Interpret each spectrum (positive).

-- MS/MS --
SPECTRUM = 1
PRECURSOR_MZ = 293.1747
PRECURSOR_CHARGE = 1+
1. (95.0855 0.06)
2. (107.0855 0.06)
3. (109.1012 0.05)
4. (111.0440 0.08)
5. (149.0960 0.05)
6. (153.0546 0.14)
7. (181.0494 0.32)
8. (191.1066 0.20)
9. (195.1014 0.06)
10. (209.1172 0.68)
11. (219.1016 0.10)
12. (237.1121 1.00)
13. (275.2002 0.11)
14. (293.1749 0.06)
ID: C17H25O4+; most likely C17H24O4 as [M+H]+. No structure assigned. tR 607 s.
Fragment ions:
  293.1749 C17H25O4+ (precursor)
  237.1121 C13H17O4+ loss of C4H8
  219.1016 C13H15O3+ loss of C4H10O
  209.1172 C12H17O3+ loss of C5H8O
  195.1014 C11H15O3+ loss of C6H10O
  191.1066 C12H15O2+
  181.0494 C9H9O4+
  153.0546 C8H9O3+
  149.0960 C10H13O+
  111.0440 C6H7O2+
  109.1012 C8H13+
  107.0855 C8H11+
  95.0855 C7H11+

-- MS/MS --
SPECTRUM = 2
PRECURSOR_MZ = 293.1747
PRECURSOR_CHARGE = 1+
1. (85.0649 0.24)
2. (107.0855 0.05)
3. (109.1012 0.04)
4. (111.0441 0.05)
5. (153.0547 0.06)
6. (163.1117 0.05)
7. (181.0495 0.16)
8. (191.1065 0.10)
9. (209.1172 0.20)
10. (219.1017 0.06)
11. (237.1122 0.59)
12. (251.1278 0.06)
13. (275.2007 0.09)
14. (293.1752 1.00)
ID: Best ion formula, uncertain: C17H25O4+. This scan alone may not settle the call. tR 628 s.
Fragment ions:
  293.1752 C17H25O4+ (precursor)
  251.1278 C14H19O4+ loss of C3H6
  237.1122 C13H17O4+ loss of C4H8
  219.1017 C13H15O3+ loss of C4H10O
  209.1172 C12H17O3+ loss of C5H8O
  191.1065 C12H15O2+
  181.0495 C9H9O4+
  163.1117 C11H15O+
  153.0547 C8H9O3+
  111.0441 C6H7O2+
  109.1012 C8H13+
  107.0855 C8H11+
  85.0649 C5H9O+

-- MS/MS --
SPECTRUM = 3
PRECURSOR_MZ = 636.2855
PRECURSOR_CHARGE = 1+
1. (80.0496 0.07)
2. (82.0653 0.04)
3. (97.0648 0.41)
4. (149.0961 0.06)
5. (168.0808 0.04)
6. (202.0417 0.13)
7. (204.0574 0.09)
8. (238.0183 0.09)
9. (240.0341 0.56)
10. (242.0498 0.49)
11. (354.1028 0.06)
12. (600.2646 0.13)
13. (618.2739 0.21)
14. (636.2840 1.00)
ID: Precursor loses H2O to 618.2739, 2 H2O to 600.2646. Fragments with one fitting formula: 149.0961 C10H13O+, 97.0648 C6H9O+, 82.0653 C5H8N+, 80.0496 C5H6N+. No confident formula. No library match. tR 614 s.

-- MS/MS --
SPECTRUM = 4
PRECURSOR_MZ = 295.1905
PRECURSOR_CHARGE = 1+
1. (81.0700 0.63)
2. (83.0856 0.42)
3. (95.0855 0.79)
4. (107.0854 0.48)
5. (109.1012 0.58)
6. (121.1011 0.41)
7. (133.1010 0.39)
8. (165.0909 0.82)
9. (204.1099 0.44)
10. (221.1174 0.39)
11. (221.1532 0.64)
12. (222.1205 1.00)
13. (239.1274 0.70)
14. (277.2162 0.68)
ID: C17H27O4+; most likely C17H26O4 as [M+H]+. No structure assigned. tR 626 s.
Fragment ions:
  239.1274 C13H19O4+ loss of C4H8
  221.1532 C14H21O2+ loss of C3H6O2
  221.1174 C13H17O3+ loss of C4H10O
  165.0909 C10H13O2+
  109.1012 C8H13+
  107.0854 C8H11+
  95.0855 C7H11+
  83.0856 C6H11+
  81.0700 C6H9+

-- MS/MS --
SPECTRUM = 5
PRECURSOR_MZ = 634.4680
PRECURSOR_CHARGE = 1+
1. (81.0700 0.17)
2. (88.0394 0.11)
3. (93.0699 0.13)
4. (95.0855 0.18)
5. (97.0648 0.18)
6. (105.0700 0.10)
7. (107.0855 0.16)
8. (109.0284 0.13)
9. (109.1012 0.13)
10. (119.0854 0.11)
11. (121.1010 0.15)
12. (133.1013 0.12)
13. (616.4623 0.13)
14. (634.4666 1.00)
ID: Ion formula C37H64NO7+; adduct and structure open. This scan alone may not settle the call. tR 595 s.
Fragment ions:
  634.4666 C37H64NO7+ (precursor)
  119.0854 C9H11+
  109.1012 C8H13+
  109.0284 C6H5O2+
  107.0855 C8H11+
  105.0700 C8H9+
  97.0648 C6H9O+
  95.0855 C7H11+
  93.0699 C7H9+
  88.0394 C3H6NO2+
  81.0700 C6H9+

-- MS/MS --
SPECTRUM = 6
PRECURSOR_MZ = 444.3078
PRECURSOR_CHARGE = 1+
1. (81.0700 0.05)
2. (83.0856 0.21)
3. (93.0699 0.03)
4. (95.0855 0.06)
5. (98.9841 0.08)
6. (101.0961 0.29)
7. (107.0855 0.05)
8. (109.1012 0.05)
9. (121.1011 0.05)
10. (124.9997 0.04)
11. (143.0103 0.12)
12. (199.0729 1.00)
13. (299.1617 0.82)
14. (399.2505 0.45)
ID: C20H47NO7P+; most likely C20H43O7P as [M+NH4]+. No structure assigned. tR 627 s.
Chance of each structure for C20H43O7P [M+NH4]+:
  CCCCCCOCCOP(=O)(OCCOCCCC)OCCOCCCC (in silico), p=0.10
  something else, p=0.90
Fragment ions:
  399.2505 C18H40O7P+ loss of C2H7N
  299.1617 C12H28O6P+
  199.0729 C6H16O5P+
  143.0103 C2H8O5P+
  109.1012 C8H13+
  107.0855 C8H11+
  101.0961 C6H13O+
  98.9841 H4O4P+
  95.0855 C7H11+
  83.0856 C6H11+
  81.0700 C6H9+

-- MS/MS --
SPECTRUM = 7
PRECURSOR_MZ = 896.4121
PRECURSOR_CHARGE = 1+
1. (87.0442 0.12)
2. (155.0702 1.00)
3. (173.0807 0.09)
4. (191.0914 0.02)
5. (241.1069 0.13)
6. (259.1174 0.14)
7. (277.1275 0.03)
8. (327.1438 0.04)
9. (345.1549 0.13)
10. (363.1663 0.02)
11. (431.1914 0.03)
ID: [M+NH4]+ of C40H62O21, probably CC(O)CC(=O)OC(C)CC(=O)OC(C)CC(=O)OC(C)CC(=O)OC(C)CC(=O)OC(C)CC(=O)OC(C)CC(=O)OC(C)CC(=O)OC(C)CC(=O)OC(C)CC(=O)O. tR 591 s.
Chance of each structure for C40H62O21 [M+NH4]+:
  CC(O)CC(=O)OC(C)CC(=O)OC(C)CC(=O)OC(C)CC(=O)OC(C)CC(=O)OC(C)CC(=O)OC(C)CC(=O)OC(C)CC(=O)OC(C)CC(=O)OC(C)CC(=O)O, p=0.71
  something else, p=0.29
Fragment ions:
  345.1549 C16H25O8+
  327.1438 C16H23O7+
  259.1174 C12H19O6+
  241.1069 C12H17O5+
  173.0807 C8H13O4+
  155.0702 C8H11O3+
  87.0442 C4H7O2+

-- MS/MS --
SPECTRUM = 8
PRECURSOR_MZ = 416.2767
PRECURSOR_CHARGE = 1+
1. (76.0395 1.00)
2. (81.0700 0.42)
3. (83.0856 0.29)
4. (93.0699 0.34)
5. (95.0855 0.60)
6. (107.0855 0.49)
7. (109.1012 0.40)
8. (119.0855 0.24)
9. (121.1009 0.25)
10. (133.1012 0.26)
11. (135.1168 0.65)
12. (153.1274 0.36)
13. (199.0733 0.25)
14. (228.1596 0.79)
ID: Fragments with one fitting formula: 153.1274 C10H17O+, 135.1168 C10H15+, 119.0855 C9H11+, 109.1012 C8H13+, 107.0855 C8H11+, 95.0855 C7H11+, 93.0699 C7H9+, 83.0856 C6H11+, 81.0700 C6H9+, 76.0395 C2H6NO2+. Formula candidates: C18H43NO7P+ (100% of fragment height). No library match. tR 628 s.

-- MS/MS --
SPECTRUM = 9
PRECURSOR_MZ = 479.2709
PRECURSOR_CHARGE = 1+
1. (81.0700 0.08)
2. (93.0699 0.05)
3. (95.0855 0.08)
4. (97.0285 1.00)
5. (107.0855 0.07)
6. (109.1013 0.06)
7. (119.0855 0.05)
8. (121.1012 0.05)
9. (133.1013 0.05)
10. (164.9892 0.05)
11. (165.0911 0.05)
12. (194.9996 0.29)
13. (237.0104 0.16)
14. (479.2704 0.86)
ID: Fragments with one fitting formula: 119.0855 C9H11+, 109.1013 C8H13+, 107.0855 C8H11+, 97.0285 C5H5O2+, 95.0855 C7H11+, 81.0700 C6H9+. Formula candidates: C20H39N4O9+ (97% of fragment height). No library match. tR 630 s.

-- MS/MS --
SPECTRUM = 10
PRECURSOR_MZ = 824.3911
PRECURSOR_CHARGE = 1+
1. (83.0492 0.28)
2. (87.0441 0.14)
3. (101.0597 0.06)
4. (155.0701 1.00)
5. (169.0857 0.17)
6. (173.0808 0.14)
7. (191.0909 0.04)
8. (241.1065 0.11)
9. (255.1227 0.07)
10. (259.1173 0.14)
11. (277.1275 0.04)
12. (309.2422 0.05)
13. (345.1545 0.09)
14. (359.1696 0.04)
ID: C37H62NO19+; most likely C37H58O19 as [M+NH4]+. No structure assigned. tR 590 s.
Chance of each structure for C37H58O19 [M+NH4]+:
  COC(=O)CC(C)OC(=O)CC(C)OC(=O)CC(C)OC(=O)CC(C)OC(=O)CC(C)OC(=O)CC(C)OC(=O)CC(C)OC(=O)CC(C)OC(=O)CC(C)O (in silico), p=0.11
  something else, p=0.89
Fragment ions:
  359.1696 C17H27O8+
  345.1545 C16H25O8+
  309.2422 C19H33O3+
  259.1173 C12H19O6+
  255.1227 C13H19O5+
  241.1065 C12H17O5+
  191.0909 C8H15O5+
  173.0808 C8H13O4+
  169.0857 C9H13O3+
  155.0701 C8H11O3+
  101.0597 C5H9O2+
  87.0441 C4H7O2+
  83.0492 C5H7O+

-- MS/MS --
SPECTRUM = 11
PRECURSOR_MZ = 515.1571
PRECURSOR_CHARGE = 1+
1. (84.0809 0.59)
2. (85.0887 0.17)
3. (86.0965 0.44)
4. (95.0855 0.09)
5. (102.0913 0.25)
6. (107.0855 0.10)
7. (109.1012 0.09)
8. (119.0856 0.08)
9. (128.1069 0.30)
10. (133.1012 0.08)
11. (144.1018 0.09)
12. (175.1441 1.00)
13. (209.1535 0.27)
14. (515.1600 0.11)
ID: Fragments with one fitting formula: 144.1018 C7H14NO2+, 128.1069 C7H14NO+, 119.0856 C9H11+, 109.1012 C8H13+, 107.0855 C8H11+, 102.0913 C5H12NO+, 95.0855 C7H11+, 86.0965 C5H12N+, 84.0809 C5H10N+. Commonly read as 86.0965 (leucine or isoleucine immonium), 84.0809 (lysine or pipecolate immonium), though other structures fit. No confident formula. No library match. tR 585 s.

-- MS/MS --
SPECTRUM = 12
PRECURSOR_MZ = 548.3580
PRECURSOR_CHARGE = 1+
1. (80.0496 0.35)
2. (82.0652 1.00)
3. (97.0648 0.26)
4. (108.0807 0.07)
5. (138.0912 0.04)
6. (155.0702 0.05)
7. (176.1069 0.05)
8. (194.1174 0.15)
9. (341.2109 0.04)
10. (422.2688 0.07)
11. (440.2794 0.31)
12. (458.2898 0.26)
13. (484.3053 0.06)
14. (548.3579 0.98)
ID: Best ion formula, uncertain: C31H50NO7+. tR 605 s.
Fragment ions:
  548.3579 C31H50NO7+ (precursor)
  484.3053 C29H42NO5+ loss of C2H8O2
  458.2898 C27H40NO5+ loss of C4H10O2
  194.1174 C11H16NO2+
  176.1069 C11H14NO+
  155.0702 C8H11O3+
  138.0912 C8H12NO+
  108.0807 C7H10N+
  97.0648 C6H9O+
  82.0652 C5H8N+
  80.0496 C5H6N+

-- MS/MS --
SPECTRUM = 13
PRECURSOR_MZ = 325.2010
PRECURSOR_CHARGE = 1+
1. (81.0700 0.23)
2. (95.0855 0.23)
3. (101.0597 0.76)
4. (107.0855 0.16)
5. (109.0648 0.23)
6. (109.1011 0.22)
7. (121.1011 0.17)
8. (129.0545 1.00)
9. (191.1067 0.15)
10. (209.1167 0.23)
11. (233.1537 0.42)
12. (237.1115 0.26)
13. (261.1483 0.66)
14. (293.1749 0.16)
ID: C18H29O5+; most likely C18H28O5 as [M+H]+. No structure assigned. tR 627 s.
Fragment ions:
  293.1749 C17H25O4+ loss of CH4O
  261.1483 C16H21O3+ loss of C2H8O2
  237.1115 C13H17O4+ loss of C5H12O
  233.1537 C15H21O2+ loss of C3H8O3
  209.1167 C12H17O3+
  191.1067 C12H15O2+
  129.0545 C6H9O3+
  109.1011 C8H13+
  109.0648 C7H9O+
  107.0855 C8H11+
  101.0597 C5H9O2+
  95.0855 C7H11+
  81.0700 C6H9+

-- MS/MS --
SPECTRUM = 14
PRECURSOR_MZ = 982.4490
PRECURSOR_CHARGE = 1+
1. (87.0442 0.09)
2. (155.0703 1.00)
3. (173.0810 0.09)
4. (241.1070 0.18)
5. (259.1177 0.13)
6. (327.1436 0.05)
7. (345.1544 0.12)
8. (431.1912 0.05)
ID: C44H72NO23+; most likely C44H68O23 as [M+NH4]+. No structure assigned. tR 599 s.
Chance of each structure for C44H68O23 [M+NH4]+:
  CC(O)CC(=O)OC(C)CC(=O)OC(C)CC(=O)OC(C)CC(=O)OC(C)CC(=O)OC(C)CC(=O)OC(C)CC(=O)OC(C)CC(=O)OC(C)CC(=O)OC(C)CC(=O)OC(C)CC(=O)O (in silico), p=0.20
  something else, p=0.80
Fragment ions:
  431.1912 C20H31O10+
  345.1544 C16H25O8+
  327.1436 C16H23O7+
  259.1177 C12H19O6+
  241.1070 C12H17O5+
  173.0810 C8H13O4+
  155.0703 C8H11O3+
  87.0442 C4H7O2+

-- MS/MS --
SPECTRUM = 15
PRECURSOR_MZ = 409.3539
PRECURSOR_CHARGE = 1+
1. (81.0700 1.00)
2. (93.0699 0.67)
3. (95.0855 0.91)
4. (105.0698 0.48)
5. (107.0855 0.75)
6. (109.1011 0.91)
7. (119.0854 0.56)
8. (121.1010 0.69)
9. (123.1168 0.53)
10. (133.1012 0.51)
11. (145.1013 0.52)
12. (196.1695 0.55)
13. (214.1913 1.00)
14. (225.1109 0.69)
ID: Fragments with one fitting formula: 123.1168 C9H15+, 119.0854 C9H11+, 109.1011 C8H13+, 107.0855 C8H11+, 105.0698 C8H9+, 95.0855 C7H11+, 93.0699 C7H9+, 81.0700 C6H9+. Formula candidates: C23H45N4O2+ (95% of fragment height). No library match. tR 617 s.

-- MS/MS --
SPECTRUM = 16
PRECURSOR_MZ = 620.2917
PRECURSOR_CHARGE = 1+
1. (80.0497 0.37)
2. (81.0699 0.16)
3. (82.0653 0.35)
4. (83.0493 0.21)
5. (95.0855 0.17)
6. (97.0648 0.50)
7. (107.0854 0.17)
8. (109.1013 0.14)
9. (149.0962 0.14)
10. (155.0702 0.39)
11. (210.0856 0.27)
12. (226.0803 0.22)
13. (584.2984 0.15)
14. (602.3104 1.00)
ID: Fragments with one fitting formula: 155.0702 C8H11O3+, 149.0962 C10H13O+, 109.1013 C8H13+, 107.0854 C8H11+, 97.0648 C6H9O+, 95.0855 C7H11+, 83.0493 C5H7O+, 82.0653 C5H8N+, 81.0699 C6H9+, 80.0497 C5H6N+. No confident formula. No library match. tR 603 s.

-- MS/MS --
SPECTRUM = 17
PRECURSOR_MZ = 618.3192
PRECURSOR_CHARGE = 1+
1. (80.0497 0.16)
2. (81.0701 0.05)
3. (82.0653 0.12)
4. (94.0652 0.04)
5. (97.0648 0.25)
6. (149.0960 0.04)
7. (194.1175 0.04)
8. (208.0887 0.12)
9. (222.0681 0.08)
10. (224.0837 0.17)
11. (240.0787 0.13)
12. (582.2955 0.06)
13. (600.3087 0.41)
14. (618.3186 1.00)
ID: Precursor loses H2O to 600.3087. Formula candidates: C33H49NO8P+ (96% of fragment height). If right, neutral C33H48NO8P, [M+H]+. Under C33H49NO8P+: peaks explained: 600.3087 C33H47NO7P+, 240.0787 C11H15NO3P+, 194.1175 C11H16NO2+, 149.0960 C10H13O+, 97.0648 C6H9O+, 94.0652 C6H8N+, 82.0653 C5H8N+, 81.0701 C6H9+, 80.0497 C5H6N+. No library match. tR 604 s.

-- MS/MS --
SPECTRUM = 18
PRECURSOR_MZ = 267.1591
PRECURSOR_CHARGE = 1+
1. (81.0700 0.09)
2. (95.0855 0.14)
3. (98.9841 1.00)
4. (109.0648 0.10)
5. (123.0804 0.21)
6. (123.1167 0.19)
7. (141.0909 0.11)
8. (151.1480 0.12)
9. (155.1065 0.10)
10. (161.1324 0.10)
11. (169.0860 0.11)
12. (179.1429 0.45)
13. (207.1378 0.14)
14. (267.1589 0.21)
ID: Ion formula C15H23O4+; adduct and structure open. tR 611 s.
Fragment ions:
  267.1589 C15H23O4+ (precursor)
  207.1378 C13H19O2+ loss of C2H4O2
  179.1429 C12H19O+ loss of C3H4O3
  169.0860 C9H13O3+ loss of C6H10O
  161.1324 C12H17+
  155.1065 C9H15O2+
  151.1480 C11H19+
  141.0909 C8H13O2+
  123.1167 C9H15+
  109.0648 C7H9O+
  95.0855 C7H11+
  81.0700 C6H9+

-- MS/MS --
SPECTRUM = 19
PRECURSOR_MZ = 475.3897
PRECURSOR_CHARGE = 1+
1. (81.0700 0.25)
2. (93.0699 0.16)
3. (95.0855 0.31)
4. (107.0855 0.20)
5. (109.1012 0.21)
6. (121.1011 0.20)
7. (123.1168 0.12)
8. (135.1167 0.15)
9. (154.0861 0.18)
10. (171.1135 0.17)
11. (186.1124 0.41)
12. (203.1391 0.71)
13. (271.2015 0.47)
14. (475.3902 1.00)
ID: Best ion formula, uncertain: C29H51N2O3+. tR 591 s.
Fragment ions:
  475.3902 C29H51N2O3+ (precursor)
  271.2015 C14H27N2O3+
  203.1391 C9H19N2O3+
  186.1124 C9H16NO3+
  171.1135 C8H15N2O2+
  154.0861 C8H12NO2+
  135.1167 C10H15+
  123.1168 C9H15+
  109.1012 C8H13+
  107.0855 C8H11+
  95.0855 C7H11+
  93.0699 C7H9+
  81.0700 C6H9+

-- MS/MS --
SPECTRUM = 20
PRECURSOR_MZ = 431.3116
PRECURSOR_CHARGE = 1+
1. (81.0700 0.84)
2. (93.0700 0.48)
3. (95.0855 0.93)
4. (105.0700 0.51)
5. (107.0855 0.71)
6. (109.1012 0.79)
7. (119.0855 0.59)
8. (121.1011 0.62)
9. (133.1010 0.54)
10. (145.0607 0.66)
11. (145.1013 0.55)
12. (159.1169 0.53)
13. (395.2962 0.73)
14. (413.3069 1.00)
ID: C22H43N2O6+; most likely C22H42N2O6 as [M+H]+. No structure assigned. Class: Carboxylic acids and derivatives. This scan alone may not settle the call. tR 620 s.
Fragment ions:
  159.1169 C12H15+
  145.0607 C5H9N2O3+
  119.0855 C9H11+
  109.1012 C8H13+
  107.0855 C8H11+
  105.0700 C8H9+
  95.0855 C7H11+
  93.0700 C7H9+
  81.0700 C6H9+

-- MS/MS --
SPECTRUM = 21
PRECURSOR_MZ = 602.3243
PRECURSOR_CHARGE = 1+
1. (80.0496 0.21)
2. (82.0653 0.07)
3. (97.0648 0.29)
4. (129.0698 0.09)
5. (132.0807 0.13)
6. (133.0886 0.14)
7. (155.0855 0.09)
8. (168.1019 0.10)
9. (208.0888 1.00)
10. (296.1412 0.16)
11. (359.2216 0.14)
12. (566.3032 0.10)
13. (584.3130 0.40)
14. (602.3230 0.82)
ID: Precursor loses H2O to 584.3130, 2 H2O to 566.3032. Formula candidates: C33H49NO7P+ (100% of fragment height). Under C33H49NO7P+: main product ions: 584.3130 C33H47NO6P+, 566.3032 C33H45NO5P+, 359.2216 C22H31O4+, 296.1412 C15H23NO3P+, 168.1019 C9H14NO2+, 155.0855 C12H11+, 132.0807 C9H10N+, 129.0698 C10H9+, 97.0648 C6H9O+, 82.0653 C5H8N+, 80.0496 C5H6N+. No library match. tR 596 s.

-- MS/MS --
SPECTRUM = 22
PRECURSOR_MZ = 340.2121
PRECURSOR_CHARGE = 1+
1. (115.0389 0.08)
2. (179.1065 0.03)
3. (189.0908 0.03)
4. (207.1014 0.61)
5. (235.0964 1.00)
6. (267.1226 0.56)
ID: Best ion formula, uncertain: C18H30NO5+. tR 616 s.
Fragment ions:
  267.1226 C14H19O5+ loss of C4H11N
  207.1014 C12H15O3+
  115.0389 C5H7O3+

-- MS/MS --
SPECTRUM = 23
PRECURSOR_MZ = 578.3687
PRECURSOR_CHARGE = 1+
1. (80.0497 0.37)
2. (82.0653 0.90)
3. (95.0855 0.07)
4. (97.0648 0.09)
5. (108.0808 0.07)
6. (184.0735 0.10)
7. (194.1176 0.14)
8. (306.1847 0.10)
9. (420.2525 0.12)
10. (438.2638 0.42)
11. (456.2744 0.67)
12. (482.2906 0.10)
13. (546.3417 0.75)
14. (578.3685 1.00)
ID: Best ion formula, uncertain: C32H52NO8+. This scan alone may not settle the call. tR 606 s.
Fragment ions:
  578.3685 C32H52NO8+ (precursor)
  546.3417 C31H48NO7+ loss of CH4O
  482.2906 C29H40NO5+ loss of C3H12O3
  306.1847 C21H24NO+
  194.1176 C11H16NO2+
  184.0735 C9H12O4+•
  108.0808 C7H10N+
  97.0648 C6H9O+
  95.0855 C7H11+
  82.0653 C5H8N+
  80.0497 C5H6N+

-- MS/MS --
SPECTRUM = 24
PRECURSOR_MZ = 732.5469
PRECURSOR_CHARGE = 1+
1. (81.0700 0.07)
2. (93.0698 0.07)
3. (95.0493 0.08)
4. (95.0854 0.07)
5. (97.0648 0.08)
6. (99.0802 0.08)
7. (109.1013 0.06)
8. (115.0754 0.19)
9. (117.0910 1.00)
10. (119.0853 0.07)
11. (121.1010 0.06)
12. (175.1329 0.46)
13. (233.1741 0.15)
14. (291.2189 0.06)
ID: Tentatively PPG (12), CC(O)COC(C)COC(C)COC(C)COC(C)COC(C)COC(C)COC(C)COC(C)COC(C)COC(C)COC(C)CO (C36H74O13, [M+NH4]+). Class: Organooxygen compounds. tR 593 s.
Chance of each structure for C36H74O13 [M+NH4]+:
  PPG (12), CC(O)COC(C)COC(C)COC(C)COC(C)COC(C)COC(C)COC(C)COC(C)COC(C)COC(C)COC(C)CO, p=0.65
  OCCCOCCCOCCCOCCCOCCCOCCCOCCCOCCCOCCCOCCCOCCCOCCCO, p=0.05
  something else, p=0.30
Fragment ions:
  233.1741 C12H25O4+
  175.1329 C9H19O3+
  119.0853 C9H11+
  117.0910 C6H13O2+
  115.0754 C6H11O2+
  109.1013 C8H13+
  99.0802 C6H11O+
  97.0648 C6H9O+
  95.0854 C7H11+
  95.0493 C6H7O+
  93.0698 C7H9+
  81.0700 C6H9+

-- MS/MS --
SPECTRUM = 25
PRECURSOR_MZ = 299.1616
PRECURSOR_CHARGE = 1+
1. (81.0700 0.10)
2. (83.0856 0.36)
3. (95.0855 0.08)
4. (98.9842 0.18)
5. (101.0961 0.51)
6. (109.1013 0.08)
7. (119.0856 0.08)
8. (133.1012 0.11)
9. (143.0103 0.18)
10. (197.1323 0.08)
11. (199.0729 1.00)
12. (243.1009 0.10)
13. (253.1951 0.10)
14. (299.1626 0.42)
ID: Likely Bis(2-butoxyethyl) hydrogen phosphate, CCCCOCCOP(=O)(O)OCCOCCCC or a close isomer (C12H27O6P, [M+H]+). tR 627 s.
Chance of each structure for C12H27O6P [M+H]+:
  Bis(2-butoxyethyl) hydrogen phosphate, CCCCOCCOP(=O)(O)OCCOCCCC, p=0.31
  something else, p=0.69
Fragment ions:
  299.1626 C12H28O6P+ (precursor)
  199.0729 C6H16O5P+
  143.0103 C2H8O5P+
  119.0856 C9H11+
  109.1013 C8H13+
  101.0961 C6H13O+
  98.9842 H4O4P+
  95.0855 C7H11+
  83.0856 C6H11+
  81.0700 C6H9+

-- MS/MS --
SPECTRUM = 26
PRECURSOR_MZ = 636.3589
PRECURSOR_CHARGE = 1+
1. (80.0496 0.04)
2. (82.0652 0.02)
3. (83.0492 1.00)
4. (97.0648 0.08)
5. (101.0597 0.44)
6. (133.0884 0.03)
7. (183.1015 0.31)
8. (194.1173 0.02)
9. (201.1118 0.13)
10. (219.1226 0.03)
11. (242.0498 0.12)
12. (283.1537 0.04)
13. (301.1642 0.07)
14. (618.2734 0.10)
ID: C30H54NO13+; most likely C30H50O13 as [M+NH4]+. No structure assigned. tR 607 s.
Fragment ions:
  301.1642 C15H25O6+
  242.0498 C6H12NO9+
  201.1118 C10H17O4+
  183.1015 C10H15O3+
  101.0597 C5H9O2+
  97.0648 C6H9O+
  83.0492 C5H7O+

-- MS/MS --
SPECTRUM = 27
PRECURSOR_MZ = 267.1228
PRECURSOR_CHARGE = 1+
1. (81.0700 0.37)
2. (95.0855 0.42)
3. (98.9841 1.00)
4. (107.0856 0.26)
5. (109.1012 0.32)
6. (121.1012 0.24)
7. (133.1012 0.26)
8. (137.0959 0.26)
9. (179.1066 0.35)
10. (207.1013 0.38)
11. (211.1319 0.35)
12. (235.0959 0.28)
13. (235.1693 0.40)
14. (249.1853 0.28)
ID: Best ion formula, uncertain: C14H19O5+. tR 618 s.
Fragment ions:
  235.0959 C13H15O4+ loss of CH4O
  211.1319 C12H19O3+ loss of C2O2
  207.1013 C12H15O3+ loss of C2H4O2
  179.1066 C11H15O2+ loss of C3H4O3
  137.0959 C9H13O+
  109.1012 C8H13+
  107.0856 C8H11+
  95.0855 C7H11+
  81.0700 C6H9+

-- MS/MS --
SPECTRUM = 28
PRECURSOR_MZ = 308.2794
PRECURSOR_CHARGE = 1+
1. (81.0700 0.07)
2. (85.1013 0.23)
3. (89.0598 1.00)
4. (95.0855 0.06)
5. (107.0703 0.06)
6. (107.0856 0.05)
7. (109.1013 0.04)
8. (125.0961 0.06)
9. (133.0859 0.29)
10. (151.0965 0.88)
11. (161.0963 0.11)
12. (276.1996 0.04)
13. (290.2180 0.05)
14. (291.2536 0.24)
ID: [M+NH4]+ of C16H34O4; a weak lead is 2-[2-(2-decoxyethoxy)ethoxy]ethanol, CCCCCCCCCCOCCOCCOCCO or something close to it. Class: Organooxygen compounds. tR 624 s.
Chance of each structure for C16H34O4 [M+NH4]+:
  2-[2-(2-decoxyethoxy)ethoxy]ethanol, CCCCCCCCCCOCCOCCOCCO, p=0.54
  2-[2-[2-(8-methylnonoxy)ethoxy]ethoxy]ethanol, CC(C)CCCCCCCOCCOCCOCCO, p=0.11
  something else, p=0.35
Fragment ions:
  291.2536 C16H35O4+ loss of NH3
  151.0965 C6H15O4+
  125.0961 C8H13O+
  109.1013 C8H13+
  107.0856 C8H11+
  107.0703 C4H11O3+
  95.0855 C7H11+
  85.1013 C6H13+
  81.0700 C6H9+

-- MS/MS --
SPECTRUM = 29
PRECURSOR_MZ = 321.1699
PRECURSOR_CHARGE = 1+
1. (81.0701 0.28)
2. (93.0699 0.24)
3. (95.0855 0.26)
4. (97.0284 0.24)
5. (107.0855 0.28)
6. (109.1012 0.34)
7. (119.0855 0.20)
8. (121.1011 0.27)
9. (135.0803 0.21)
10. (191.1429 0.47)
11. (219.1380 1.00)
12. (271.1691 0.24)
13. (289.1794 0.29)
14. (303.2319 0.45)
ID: Best ion formula, uncertain: C18H25O5+. tR 596 s.
Fragment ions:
  219.1380 C14H19O2+
  191.1429 C13H19O+
  119.0855 C9H11+
  109.1012 C8H13+
  107.0855 C8H11+
  97.0284 C5H5O2+
  95.0855 C7H11+
  93.0699 C7H9+
  81.0701 C6H9+

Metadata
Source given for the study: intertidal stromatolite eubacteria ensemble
Mass spectrometer: Q Exactive
Study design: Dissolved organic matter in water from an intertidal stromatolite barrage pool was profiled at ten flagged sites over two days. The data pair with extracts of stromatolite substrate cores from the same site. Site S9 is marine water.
Sample metadata: material: pool water (dissolved organic matter); setting: stromatolite barrage pool; site: S7; method: C18 reverse phase, positive ESI, Q Exactive
Data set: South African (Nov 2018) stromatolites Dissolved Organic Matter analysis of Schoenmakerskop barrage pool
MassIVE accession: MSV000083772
